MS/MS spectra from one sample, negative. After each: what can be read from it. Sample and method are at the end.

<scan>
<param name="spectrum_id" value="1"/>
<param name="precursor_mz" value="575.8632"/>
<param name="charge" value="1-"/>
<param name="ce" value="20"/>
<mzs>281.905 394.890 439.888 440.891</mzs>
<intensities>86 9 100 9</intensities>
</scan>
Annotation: Likely inorganic or metal-containing ion. RT = 116 s

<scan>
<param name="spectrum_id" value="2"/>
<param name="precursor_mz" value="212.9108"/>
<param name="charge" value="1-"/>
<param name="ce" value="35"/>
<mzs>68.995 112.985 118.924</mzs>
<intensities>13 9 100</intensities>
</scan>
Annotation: Likely inorganic or metal-containing ion. RT = 117 s

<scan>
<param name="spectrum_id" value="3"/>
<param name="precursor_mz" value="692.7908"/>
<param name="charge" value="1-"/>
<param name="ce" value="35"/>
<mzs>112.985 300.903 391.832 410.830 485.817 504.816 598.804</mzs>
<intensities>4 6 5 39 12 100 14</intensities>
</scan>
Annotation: Likely inorganic or metal-containing ion. RT = 117 s

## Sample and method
Sample origin: Homo sapiens
Acquired on: Thermo Orbitrap Fusion Lumos Tribrid
Preparation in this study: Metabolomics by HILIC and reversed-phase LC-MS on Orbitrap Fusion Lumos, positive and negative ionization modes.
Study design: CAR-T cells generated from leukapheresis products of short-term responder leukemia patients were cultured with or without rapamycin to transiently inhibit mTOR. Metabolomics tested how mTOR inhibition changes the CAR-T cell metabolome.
Run details: material: CAR-T cells; treatment: untreated control; health: leukemia, short-term responder to CD19 CAR T therapy; method: reversed-phase negative mode
Study: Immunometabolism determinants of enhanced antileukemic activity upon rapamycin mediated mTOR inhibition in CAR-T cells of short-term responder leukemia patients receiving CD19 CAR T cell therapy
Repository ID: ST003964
